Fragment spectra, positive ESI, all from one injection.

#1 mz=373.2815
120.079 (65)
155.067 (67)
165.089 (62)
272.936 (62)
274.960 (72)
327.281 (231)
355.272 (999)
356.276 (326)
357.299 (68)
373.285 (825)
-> Ion formula probably C23H37N2O2+. Confidence 0.60. tR 5.7 min.
Peak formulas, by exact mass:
- 373.285: C23H37N2O2+ (precursor)
- 355.272: C23H35N2O+ loss of H2O
- 327.281: C22H35N2+ loss of CH2O2
- 120.079: C8H10N+

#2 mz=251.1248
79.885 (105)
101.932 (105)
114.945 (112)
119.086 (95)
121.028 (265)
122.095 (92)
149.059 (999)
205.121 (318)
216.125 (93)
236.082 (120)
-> Ion formula probably C14H19O4+. Confidence 0.58. tR 5.4 min.
Peak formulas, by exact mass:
- 205.121: C13H17O2+ loss of CH2O2
- 149.059: C9H9O2+
- 121.028: C7H5O2+
- 119.086: C9H11+

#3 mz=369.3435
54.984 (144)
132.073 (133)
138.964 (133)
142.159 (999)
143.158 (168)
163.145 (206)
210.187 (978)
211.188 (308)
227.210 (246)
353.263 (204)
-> Fragments with one fitting formula: 142.159 C9H20N+. tR 5.4 min.

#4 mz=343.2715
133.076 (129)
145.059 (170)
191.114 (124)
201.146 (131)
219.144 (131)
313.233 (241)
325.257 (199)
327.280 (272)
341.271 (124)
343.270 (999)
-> No annotation. tR 5.6 min.

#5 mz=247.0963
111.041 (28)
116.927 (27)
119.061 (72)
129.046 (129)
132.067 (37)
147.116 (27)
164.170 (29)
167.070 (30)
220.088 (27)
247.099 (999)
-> Ion formula probably C15H11N4+. A better scan would help confirm this. tR 5.2 min.

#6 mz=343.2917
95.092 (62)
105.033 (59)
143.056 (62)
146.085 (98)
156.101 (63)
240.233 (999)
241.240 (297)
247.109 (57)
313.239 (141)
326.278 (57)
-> Ion formula probably C19H39N2O3+. Confidence 0.90. tR 5.7 min.
Peak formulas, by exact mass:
- 240.233: C15H30NO+
- 156.101: C8H14NO2+
- 105.033: C7H5O+

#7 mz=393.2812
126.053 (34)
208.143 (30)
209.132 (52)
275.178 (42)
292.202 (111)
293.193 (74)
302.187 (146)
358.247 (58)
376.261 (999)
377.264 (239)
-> [M+NH4]+ of C21H33N3O3; best candidate, uncertain: CC(C)(C)C(=O)Nc1cc(NC(=O)C(C)(C)C)cc(NC(=O)C(C)(C)C)c1. Confidence 0.64. tR 6.2 min.
Candidates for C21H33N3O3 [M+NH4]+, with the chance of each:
- CC(C)(C)C(=O)Nc1cc(NC(=O)C(C)(C)C)cc(NC(=O)C(C)(C)C)c1, p=64%
- N-[3,5-bis(2-methylbutanoylamino)phenyl]-2-methylbutanamide, CCC(C)C(=O)Nc1cc(NC(=O)C(C)CC)cc(NC(=O)C(C)CC)c1, p=5%
- none of these, p=31%
Peak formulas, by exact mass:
- 376.261: C21H34N3O3+ loss of NH3
- 358.247: C21H32N3O2+ loss of H2O + NH3
- 292.202: C16H26N3O2+
- 275.178: C16H23N2O2+
- 209.132: C16H17+

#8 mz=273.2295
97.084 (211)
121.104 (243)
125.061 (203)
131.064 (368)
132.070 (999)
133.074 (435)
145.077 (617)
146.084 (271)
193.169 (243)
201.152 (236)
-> Ion formula probably C18H29N2+. A better scan would help confirm this. tR 5.8 min.

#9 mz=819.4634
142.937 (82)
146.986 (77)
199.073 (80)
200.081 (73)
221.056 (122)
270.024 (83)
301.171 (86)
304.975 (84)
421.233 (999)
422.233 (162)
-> Ion formula probably C36H78NaO14P2+. A better scan would help confirm this. Confidence 0.73. tR 7.5 min.
Candidates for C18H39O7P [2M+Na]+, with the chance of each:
- Tri(butoxyethyl)phosphate, CCCCOCCOP(=O)(OCCOCCCC)OCCOCCCC, p=30%
- none of these, p=70%

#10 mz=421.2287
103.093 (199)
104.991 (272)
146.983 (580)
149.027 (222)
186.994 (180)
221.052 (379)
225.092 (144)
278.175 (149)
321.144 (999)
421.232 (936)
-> [M+Na]+ of C18H39O7P; best candidate, uncertain: Tri(butoxyethyl)phosphate, CCCCOCCOP(=O)(OCCOCCCC)OCCOCCCC. tR 7.5 min.

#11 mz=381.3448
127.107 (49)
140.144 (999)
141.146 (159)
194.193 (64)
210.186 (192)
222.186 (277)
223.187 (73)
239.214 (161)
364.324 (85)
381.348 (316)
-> Formula candidates: C23H45N2O2+ (score 0.38, explains 65%). Fragments with one fitting formula: 140.144 C9H18N+. tR 5.2 min.

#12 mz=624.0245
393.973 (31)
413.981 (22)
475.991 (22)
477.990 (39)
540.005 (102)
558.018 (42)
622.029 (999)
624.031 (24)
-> Likely inorganic or metal-containing ion. A better scan would help confirm this. Confidence 0.61. tR 5.3 min.

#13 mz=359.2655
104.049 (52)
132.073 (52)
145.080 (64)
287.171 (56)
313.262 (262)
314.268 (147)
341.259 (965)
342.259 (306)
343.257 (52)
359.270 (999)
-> Neutral losses: H2O to 341.259, CH2O2 to 313.262. tR 5.4 min.

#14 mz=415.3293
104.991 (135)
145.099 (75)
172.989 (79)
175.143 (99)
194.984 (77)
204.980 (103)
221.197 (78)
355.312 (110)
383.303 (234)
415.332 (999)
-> Neutral losses: CH4O to 383.303, C2H4O2 to 355.312. tR 7.0 min.

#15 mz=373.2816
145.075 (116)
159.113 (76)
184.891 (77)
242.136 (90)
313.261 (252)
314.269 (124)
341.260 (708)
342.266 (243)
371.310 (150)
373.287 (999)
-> Formula candidates: C23H37N2O2+ (score 0.44, explains 46%). Neutral losses: C2H4O2 to 313.261. tR 6.1 min.

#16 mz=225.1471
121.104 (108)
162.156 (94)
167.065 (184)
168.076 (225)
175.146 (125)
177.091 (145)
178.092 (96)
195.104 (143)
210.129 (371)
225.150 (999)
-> Ion formula probably C13H21O3+. A better scan would help confirm this. tR 5.6 min.

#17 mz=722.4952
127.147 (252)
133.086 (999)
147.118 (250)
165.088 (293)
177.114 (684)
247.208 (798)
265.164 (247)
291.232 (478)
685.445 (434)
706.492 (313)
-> Ion formula probably C37H72NO12+. A better scan would help confirm this. Confidence 0.72. tR 7.7 min.
Peak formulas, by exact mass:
- 291.232: C19H31O2+
- 265.164: C12H25O6+
- 247.208: C17H27O+
- 147.118: C11H15+
- 133.086: C6H13O3+
- 127.147: C9H19+

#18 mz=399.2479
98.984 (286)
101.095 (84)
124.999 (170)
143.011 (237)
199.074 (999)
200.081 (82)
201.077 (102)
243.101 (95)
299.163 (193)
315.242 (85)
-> Likely Tri(butoxyethyl)phosphate, CCCCOCCOP(=O)(OCCOCCCC)OCCOCCCC (C18H39O7P, [M+H]+). Confidence 0.77. tR 7.5 min.
Candidates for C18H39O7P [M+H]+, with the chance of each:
- Tri(butoxyethyl)phosphate, CCCCOCCOP(=O)(OCCOCCCC)OCCOCCCC, p=77%
- tris[1-(2-methylpropoxy)ethyl] phosphate, CC(C)COC(C)OP(=O)(OC(C)OCC(C)C)OC(C)OCC(C)C, p=8%
- tris[2-(2-methylpropoxy)ethyl] phosphate, CC(C)COCCOP(=O)(OCCOCC(C)C)OCCOCC(C)C, p=6%
- none of these, p=9%
Peak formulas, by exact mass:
- 299.163: C12H28O6P+ (piece *OP(=O)(OCCOCCCC)OCCOCCCC)
- 243.101: C8H20O6P+
- 143.011: C2H8O5P+
- 124.999: C2H6O4P+
- 101.095: C6H13O+ (piece *CCOCCCC)
- 98.984: H4O4P+

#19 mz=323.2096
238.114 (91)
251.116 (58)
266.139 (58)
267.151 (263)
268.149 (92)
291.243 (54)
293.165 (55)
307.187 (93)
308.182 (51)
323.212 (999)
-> Ion formula probably C21H27N2O+. tR 5.3 min.

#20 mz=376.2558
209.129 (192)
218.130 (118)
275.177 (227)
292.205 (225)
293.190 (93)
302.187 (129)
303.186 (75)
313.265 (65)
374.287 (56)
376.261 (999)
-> Ion formula probably C21H34N3O3+. A better scan would help confirm this. tR 6.1 min.

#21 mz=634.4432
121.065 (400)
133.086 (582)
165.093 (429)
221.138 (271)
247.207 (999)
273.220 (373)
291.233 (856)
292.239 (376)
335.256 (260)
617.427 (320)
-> Ion formula probably C33H64NO10+. Confidence 0.61. tR 7.8 min.
Peak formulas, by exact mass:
- 617.427: C33H61O10+ loss of NH3
- 335.256: C21H35O3+
- 291.233: C19H31O2+
- 273.220: C19H29O+
- 247.207: C17H27O+
- 221.138: C10H21O5+
- 165.093: C10H13O2+
- 133.086: C6H13O3+
- 121.065: C8H9O+

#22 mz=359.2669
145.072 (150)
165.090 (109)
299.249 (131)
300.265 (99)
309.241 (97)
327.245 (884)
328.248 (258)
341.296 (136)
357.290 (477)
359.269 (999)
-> Neutral losses: CH4O to 327.245, C2H4O2 to 299.249. tR 5.8 min.

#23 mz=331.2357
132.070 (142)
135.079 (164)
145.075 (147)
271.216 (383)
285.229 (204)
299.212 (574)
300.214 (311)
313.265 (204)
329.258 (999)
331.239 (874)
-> Neutral losses: CH4O to 299.212, C2H4O2 to 271.216. tR 5.3 min.

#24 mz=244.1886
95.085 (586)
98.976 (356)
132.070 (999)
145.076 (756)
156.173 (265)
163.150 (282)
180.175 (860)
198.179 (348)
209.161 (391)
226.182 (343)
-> Ion formula probably C13H26NO3+. Some main peaks are unassigned, so the spectrum may be mixed. tR 5.1 min.

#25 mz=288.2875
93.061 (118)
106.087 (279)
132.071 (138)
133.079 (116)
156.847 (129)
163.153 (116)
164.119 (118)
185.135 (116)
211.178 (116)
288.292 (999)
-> Ion formula probably C17H38NO2+. A better scan would help confirm this. Some main peaks are unassigned, so the spectrum may be mixed. tR 5.5 min.

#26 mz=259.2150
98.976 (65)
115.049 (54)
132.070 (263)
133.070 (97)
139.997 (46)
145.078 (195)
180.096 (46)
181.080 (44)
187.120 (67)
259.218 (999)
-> Ion formula probably C17H27N2+. A better scan would help confirm this. tR 5.5 min.

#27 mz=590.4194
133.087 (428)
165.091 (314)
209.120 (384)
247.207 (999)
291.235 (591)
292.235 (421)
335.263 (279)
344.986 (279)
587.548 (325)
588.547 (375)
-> Ion formula probably C31H60NO9+. Confidence 0.58. tR 7.8 min.
Peak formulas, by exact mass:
- 291.235: C19H31O2+
- 247.207: C17H27O+
- 165.091: C10H13O2+

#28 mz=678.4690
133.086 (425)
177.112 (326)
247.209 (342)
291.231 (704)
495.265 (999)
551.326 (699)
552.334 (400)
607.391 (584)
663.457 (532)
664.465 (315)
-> A weak lead: PC 27:1;O, C35H68NO9P, [M+H]+. The call may need more than this one scan. Confidence 0.53. tR 7.7 min.
Peak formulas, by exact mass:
- 607.391: C31H60O9P+ loss of C4H9N
- 552.334: C26H51NO9P+
- 291.231: C19H31O2+

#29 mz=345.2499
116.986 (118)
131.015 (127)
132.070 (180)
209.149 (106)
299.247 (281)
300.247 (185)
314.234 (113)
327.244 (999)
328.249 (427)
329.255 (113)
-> C21H33N2O2+; most likely C21H32N2O2 as [M+H]+. No structure assigned. A better scan would help confirm this. Confidence 0.73. tR 5.1 min.
Peak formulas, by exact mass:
- 327.244: C21H31N2O+ loss of H2O
- 299.247: C20H31N2+ loss of CH2O2

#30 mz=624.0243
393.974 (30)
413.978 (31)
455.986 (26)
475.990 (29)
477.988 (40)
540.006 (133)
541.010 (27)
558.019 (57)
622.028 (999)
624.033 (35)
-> Likely inorganic or metal-containing ion. A better scan would help confirm this. Confidence 0.71. tR 6.8 min.

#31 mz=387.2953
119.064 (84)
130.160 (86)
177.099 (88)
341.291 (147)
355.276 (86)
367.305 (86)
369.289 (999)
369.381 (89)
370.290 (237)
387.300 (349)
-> Formula candidates: C19H39N4O4+ (score 0.34, explains 66%). Neutral losses: H2O to 369.289, CH2O2 to 341.291. Fragments with one fitting formula: 130.160 C8H20N+. tR 6.0 min.

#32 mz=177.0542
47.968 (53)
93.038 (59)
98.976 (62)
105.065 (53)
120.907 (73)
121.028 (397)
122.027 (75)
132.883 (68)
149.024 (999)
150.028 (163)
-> Composition C10H9O3+; not identified further. A better scan would help confirm this. Confidence 0.98. tR 5.8 min.
Candidates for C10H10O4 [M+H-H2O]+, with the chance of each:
- Monoethyl phthalate, CCOC(=O)c1ccccc1C(=O)O, p=32%
- none of these, p=68%
Peak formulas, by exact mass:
- 149.024: C8H5O3+ loss of C2H4
- 121.028: C7H5O2+ loss of C3H4O

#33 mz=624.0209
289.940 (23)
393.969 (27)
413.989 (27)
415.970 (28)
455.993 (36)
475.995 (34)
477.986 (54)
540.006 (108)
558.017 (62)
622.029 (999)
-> Likely inorganic or metal-containing ion. A better scan would help confirm this. Confidence 0.75. tR 7.6 min.

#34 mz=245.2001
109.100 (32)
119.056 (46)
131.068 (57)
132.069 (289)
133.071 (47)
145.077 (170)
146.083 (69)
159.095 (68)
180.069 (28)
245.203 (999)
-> Ion formula probably C16H25N2+. Confidence 0.60. tR 5.1 min.
Candidates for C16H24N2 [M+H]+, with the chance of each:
- 2-nonyl-1H-benzimidazole, CCCCCCCCCc1nc2ccccc2[nH]1, p=29%
- 3-heptyl-1-methylindol-2-amine, CCCCCCCc1c(N)n(C)c2ccccc12, p=4%
- none of these, p=67%
Peak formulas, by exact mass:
- 245.203: C16H25N2+ (precursor)
- 145.077: C9H9N2+
- 109.100: C8H13+

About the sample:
Mass spectrometer: impact
Preparation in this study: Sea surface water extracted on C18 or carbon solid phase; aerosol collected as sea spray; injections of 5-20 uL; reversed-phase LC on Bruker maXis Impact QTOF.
Run details: material: sea surface water; method: injection 20 uL; extract: carbon solid-phase filter
Data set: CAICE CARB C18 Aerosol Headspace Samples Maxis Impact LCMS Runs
Tags: CAICE
